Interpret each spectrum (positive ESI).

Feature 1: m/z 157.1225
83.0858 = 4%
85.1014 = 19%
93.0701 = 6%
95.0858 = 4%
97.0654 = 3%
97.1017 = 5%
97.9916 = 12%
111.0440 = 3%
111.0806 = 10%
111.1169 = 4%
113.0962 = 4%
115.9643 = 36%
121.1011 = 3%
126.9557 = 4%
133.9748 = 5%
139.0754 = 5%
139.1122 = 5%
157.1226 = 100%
Composition C9H17O2+; not identified further. Elutes at 8.2 min.

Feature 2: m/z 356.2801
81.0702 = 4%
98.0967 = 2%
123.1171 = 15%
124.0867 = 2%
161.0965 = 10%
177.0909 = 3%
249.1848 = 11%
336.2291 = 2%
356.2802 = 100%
Tentative formulas, best first: C20H38NO4+ 0.61. If C20H38NO4+: peaks explained: 177.0909 C11H13O2+, 161.0965 C11H13O+, 123.1171 C9H15+, 98.0967 C6H12N+, 81.0702 C6H9+. Elutes at 6.3 min.

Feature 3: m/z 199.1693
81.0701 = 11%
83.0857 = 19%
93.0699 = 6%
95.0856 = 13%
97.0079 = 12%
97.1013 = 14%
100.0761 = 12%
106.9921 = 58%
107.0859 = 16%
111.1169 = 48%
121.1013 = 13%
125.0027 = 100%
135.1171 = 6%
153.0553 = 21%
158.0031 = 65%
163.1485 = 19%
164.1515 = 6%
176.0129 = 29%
Composition C12H23O2+; not identified further. Some main peaks are unassigned, so the spectrum may be mixed. Elutes at 6.9 min.

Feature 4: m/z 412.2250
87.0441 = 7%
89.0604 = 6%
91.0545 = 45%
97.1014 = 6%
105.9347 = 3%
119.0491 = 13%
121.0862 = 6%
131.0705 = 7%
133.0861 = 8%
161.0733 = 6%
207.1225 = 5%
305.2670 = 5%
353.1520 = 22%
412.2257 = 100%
Precursor loses C3H9N to 353.1520. Small ions: 133.0861 C6H13O3+, 131.0705 C6H11O3+, 121.0862 C5H13O3+, 97.1014 C7H13+, 91.0545 C7H7+, 89.0604 C4H9O2+, 87.0441 C4H7O2+. Often a marker: 133.0861 (polyethylene glycol unit), 91.0545 (benzyl or tropylium); isomers are possible. Tentative formulas, best first: C21H35NO5P+ 0.34. Elutes at 8.2 min.

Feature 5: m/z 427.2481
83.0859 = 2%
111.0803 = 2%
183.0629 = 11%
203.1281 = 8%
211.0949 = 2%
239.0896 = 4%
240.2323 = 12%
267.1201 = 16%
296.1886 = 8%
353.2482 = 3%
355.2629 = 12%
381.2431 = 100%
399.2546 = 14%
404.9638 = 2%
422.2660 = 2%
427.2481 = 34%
Precursor loses CO to 399.2546, CH2O2 to 381.2431. Elutes at 8.6 min.

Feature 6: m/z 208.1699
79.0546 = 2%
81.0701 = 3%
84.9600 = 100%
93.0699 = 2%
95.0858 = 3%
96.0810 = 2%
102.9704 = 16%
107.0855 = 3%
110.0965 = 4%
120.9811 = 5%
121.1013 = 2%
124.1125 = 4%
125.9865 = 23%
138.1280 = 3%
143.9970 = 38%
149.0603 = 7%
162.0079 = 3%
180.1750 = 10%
Composition C13H22NO+; not identified further. This ion alone may not settle the call. Some main peaks are unassigned, so the spectrum may be mixed. Elutes at 9.1 min.

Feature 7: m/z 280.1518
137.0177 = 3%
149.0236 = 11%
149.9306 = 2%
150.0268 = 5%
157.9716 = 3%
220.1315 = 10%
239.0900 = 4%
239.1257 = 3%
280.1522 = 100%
Ion formula probably C13H23NNaO4+. Elutes at 7.9 min.

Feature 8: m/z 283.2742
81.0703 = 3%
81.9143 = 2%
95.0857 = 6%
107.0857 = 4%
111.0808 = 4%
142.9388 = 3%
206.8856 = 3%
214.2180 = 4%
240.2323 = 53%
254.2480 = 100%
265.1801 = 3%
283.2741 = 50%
Likely formula C17H34N2O ([M+H]+, ion C17H35N2O+). (p = 0.87). Elutes at 8.9 min.
Chance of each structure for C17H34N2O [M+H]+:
- 1-(1,4-diazepan-1-yl)dodecan-1-one, CCCCCCCCCCCC(=O)N1CCCNCC1 0.20
- N-methyl-N-pyrrolidin-3-yldodecanamide, CCCCCCCCCCCC(=O)N(C)C1CCNC1 0.04
- something else 0.76
Fragment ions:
- m/z 95.0857 C7H11+
- m/z 107.0857 C8H11+
- m/z 111.0808 C7H11O+
- m/z 240.2323 C15H30NO+ (loss of C2H5N)
- m/z 254.2480 C16H32NO+ (loss of CH3N)
- m/z 283.2741 precursor

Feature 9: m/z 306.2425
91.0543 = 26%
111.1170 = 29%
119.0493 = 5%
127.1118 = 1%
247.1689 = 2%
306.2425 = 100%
Ion formula probably C19H32NO2+. (p = 0.61). Elutes at 7.7 min.
Fragment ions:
- m/z 91.0543 C7H7+
- m/z 111.1170 C8H15+
- m/z 119.0493 C8H7O+
- m/z 247.1689 C16H23O2+ (loss of C3H9N)
- m/z 306.2425 precursor

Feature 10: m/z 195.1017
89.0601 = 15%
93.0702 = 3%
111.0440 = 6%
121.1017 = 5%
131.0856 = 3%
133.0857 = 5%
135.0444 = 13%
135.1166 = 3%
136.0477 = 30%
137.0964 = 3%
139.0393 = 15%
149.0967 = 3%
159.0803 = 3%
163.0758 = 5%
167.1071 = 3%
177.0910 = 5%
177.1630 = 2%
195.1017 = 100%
Likely formula C11H14O3 ([M+H]+, ion C11H15O3+). (p = 0.95). Elutes at 6.8 min.
Chance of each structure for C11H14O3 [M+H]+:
- CC(C)=CCC1=CC(O)C2OC2C1=O (in silico) 0.06
- 2,6-dimethyl-10-oxatricyclo[5.2.1.02,6]decane-3,5-dione, CC12C(=O)CC(=O)C1(C)C1CCC2O1 0.03
- 2,2-dimethyl-3,4-dihydrochromene-6,7-diol, CC1(C)CCc2cc(O)c(O)cc2O1 0.03
- something else 0.88
Fragment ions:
- m/z 93.0702 C7H9+
- m/z 111.0440 C6H7O2+ (loss of C5H8O)
- m/z 121.1017 C9H13+ (loss of C2H2O3)
- m/z 131.0856 C10H11+ (loss of CH2O2 + H2O)
- m/z 135.0444 C8H7O2+ (loss of C3H8O)
- m/z 137.0964 C9H13O+ (loss of C2H2O2)
- m/z 139.0393 C7H7O3+ (loss of C4H8)
- m/z 149.0967 C10H13O+ (loss of CH2O2)
- m/z 159.0803 C11H11O+ (loss of 2 H2O)
- m/z 163.0758 C10H11O2+ (loss of CH4O)
- m/z 167.1071 C10H15O2+ (loss of CO)
- m/z 177.0910 C11H13O2+ (loss of H2O)
- m/z 195.1017 precursor

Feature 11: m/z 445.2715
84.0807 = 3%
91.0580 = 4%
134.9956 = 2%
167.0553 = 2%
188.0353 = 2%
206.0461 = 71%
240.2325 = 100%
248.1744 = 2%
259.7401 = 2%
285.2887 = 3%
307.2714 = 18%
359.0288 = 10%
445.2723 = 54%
[M+Na]+ of C20H42N2O5S; probably CCCCCCCCCCCC(=O)NCCC[N+](C)(C)CC(O)CS(=O)(=O)[O-] or a near isomer. (p = 0.78). Elutes at 8.5 min.
Chance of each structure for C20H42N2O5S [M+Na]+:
- CCCCCCCCCCCC(=O)NCCC[N+](C)(C)CC(O)CS(=O)(=O)[O-] 0.78
- something else 0.22
Fragment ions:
- m/z 240.2325 C15H30NO+
- m/z 307.2714 C17H36N2NaO+
- m/z 445.2723 precursor

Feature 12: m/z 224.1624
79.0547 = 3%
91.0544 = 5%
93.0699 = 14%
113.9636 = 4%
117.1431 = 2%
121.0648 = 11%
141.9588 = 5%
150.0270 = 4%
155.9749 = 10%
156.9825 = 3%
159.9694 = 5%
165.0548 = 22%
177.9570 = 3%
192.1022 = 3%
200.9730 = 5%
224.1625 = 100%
Composition C11H23NNaO2+; not identified further. This ion alone may not settle the call. Elutes at 6.0 min.

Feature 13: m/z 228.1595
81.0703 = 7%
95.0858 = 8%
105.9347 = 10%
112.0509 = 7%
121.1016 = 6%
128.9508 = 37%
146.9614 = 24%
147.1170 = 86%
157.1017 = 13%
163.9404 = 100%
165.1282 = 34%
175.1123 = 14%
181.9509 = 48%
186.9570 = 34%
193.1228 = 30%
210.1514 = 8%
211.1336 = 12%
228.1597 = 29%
Likely formula C12H18O3 ([M+NH4]+, ion C12H22NO3+). Elutes at 5.6 min.

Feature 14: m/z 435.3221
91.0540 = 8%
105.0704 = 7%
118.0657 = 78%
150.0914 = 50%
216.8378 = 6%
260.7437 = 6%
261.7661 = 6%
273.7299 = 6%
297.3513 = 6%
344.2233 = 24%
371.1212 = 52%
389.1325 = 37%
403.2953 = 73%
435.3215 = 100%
Ion formula probably C25H43N2O4+. (p = 0.81). Elutes at 7.2 min.
Fragment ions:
- m/z 91.0540 C7H7+
- m/z 105.0704 C8H9+
- m/z 118.0657 C8H8N+
- m/z 150.0914 C9H12NO+
- m/z 403.2953 C24H39N2O3+ (loss of CH4O)
- m/z 435.3215 precursor

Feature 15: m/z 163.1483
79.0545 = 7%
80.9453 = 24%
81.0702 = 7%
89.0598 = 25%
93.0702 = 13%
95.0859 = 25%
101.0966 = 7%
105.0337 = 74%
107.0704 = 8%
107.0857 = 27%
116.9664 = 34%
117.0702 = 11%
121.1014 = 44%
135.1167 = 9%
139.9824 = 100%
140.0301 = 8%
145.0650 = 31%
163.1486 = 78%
Ion formula probably C12H19+. This ion alone may not settle the call. Some main peaks are unassigned, so the spectrum may be mixed. Elutes at 9.2 min.

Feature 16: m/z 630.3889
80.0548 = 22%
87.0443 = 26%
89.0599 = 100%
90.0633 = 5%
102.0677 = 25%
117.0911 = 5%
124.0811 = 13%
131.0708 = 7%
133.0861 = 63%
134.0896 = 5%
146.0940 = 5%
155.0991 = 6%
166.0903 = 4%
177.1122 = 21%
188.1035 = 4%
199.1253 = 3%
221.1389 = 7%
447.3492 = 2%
Small ions: 133.0861 C6H13O3+, 131.0708 C6H11O3+, 89.0599 C4H9O2+, 87.0443 C4H7O2+. Often a marker: 133.0861 (polyethylene glycol unit), 89.0599 (polyethylene glycol unit); isomers are possible. Elutes at 7.2 min.

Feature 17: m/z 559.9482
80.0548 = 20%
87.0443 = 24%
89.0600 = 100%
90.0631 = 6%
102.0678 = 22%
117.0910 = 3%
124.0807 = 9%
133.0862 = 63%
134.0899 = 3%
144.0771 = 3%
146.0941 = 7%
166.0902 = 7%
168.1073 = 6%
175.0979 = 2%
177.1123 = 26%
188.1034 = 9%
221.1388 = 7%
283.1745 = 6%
Small ions: 133.0862 C6H13O3+, 89.0600 C4H9O2+, 87.0443 C4H7O2+. Often a marker: 133.0862 (polyethylene glycol unit), 89.0600 (polyethylene glycol unit); isomers are possible. Elutes at 7.1 min.

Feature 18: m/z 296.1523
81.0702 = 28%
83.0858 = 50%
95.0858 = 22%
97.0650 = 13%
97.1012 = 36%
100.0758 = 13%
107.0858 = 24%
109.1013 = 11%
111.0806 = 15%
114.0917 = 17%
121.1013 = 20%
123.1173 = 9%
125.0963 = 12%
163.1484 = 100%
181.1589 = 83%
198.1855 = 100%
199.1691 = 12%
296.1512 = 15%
Small ions: 163.1484 C12H19+, 125.0963 C8H13O+, 123.1173 C9H15+, 121.1013 C9H13+, 114.0917 C6H12NO+, 111.0806 C7H11O+, 109.1013 C8H13+, 107.0858 C8H11+, 100.0758 C5H10NO+, 97.1012 C7H13+, 97.0650 C6H9O+, 95.0858 C7H11+, 83.0858 C6H11+, 81.0702 C6H9+. Elutes at 5.9 min.

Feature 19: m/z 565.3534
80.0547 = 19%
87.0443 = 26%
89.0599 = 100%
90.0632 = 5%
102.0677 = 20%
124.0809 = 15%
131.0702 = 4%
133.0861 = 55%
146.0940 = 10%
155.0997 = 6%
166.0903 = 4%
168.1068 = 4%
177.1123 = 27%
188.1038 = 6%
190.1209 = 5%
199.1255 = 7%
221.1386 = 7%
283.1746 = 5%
Small ions: 133.0861 C6H13O3+, 89.0599 C4H9O2+, 87.0443 C4H7O2+. Often a marker: 133.0861 (polyethylene glycol unit), 89.0599 (polyethylene glycol unit); isomers are possible. Elutes at 7.3 min.

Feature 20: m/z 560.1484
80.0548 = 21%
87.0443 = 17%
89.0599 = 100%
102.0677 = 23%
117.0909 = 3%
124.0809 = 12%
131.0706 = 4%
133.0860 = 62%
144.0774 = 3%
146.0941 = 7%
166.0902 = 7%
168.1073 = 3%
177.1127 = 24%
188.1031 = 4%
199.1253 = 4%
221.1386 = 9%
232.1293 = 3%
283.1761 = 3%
Small ions: 133.0860 C6H13O3+, 89.0599 C4H9O2+, 87.0443 C4H7O2+. Often a marker: 133.0860 (polyethylene glycol unit), 89.0599 (polyethylene glycol unit); isomers are possible. Elutes at 7.1 min.

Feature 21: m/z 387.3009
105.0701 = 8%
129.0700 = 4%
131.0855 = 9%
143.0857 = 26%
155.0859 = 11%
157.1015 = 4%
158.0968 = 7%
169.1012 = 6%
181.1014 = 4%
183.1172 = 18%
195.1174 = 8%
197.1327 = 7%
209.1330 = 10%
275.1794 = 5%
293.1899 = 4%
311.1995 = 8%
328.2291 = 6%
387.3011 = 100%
Ion formula probably C24H39N2O2+. (p = 0.82). Elutes at 6.9 min.
Fragment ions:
- m/z 105.0701 C8H9+
- m/z 129.0700 C10H9+
- m/z 131.0855 C10H11+
- m/z 143.0857 C11H11+
- m/z 155.0859 C12H11+
- m/z 157.1015 C12H13+
- m/z 158.0968 C11H12N+
- m/z 169.1012 C13H13+
- m/z 181.1014 C14H13+
- m/z 183.1172 C14H15+
- m/z 195.1174 C15H15+
- m/z 197.1327 C15H17+
- m/z 209.1330 C16H17+
- m/z 328.2291 C21H30NO2+ (loss of C3H9N)
- m/z 387.3011 precursor

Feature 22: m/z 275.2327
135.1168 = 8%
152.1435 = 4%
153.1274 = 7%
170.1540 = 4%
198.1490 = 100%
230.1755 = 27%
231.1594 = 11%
Ion formula probably C14H31N2O3+. (p = 0.67). Elutes at 7.5 min.
Fragment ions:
- m/z 135.1168 C10H15+
- m/z 170.1540 C10H20NO+
- m/z 198.1490 C11H20NO2+ (loss of C3H11NO)
- m/z 230.1755 C12H24NO3+ (loss of C2H7N)

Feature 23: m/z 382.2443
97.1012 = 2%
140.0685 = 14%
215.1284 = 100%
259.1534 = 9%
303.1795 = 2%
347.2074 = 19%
Likely formula C17H32O8 ([M+NH4]+, ion C17H36NO8+). Some main peaks are unassigned, so the spectrum may be mixed. Elutes at 6.3 min.

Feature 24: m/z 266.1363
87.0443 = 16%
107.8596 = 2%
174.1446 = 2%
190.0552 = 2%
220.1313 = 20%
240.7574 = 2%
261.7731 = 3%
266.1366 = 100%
Ion formula probably C12H21NNaO4+. (p = 0.76). Elutes at 8.0 min.
Fragment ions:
- m/z 87.0443 C4H7O2+
- m/z 220.1313 C11H19NNaO2+ (loss of CH2O2)
- m/z 266.1366 precursor

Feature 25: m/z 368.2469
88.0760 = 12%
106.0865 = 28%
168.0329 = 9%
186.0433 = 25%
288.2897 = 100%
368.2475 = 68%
Likely formula C17H37NO5S ([M+H]+, ion C17H38NO5S+). Likely class: Organic sulfuric acids and derivatives. (p = 0.72). Elutes at 9.1 min.
Fragment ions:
- m/z 88.0760 C4H10NO+
- m/z 106.0865 C4H12NO2+
- m/z 168.0329 C4H10NO4S+
- m/z 186.0433 C4H12NO5S+
- m/z 288.2897 C17H38NO2+ (loss of SO3)
- m/z 368.2475 precursor

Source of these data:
Mass spectrometer: Q-Exactive
Study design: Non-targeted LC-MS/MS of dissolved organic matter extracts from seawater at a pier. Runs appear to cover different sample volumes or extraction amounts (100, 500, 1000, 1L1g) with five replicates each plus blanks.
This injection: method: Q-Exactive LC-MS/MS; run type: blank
Project: DOM Scripps Pier - 02162016
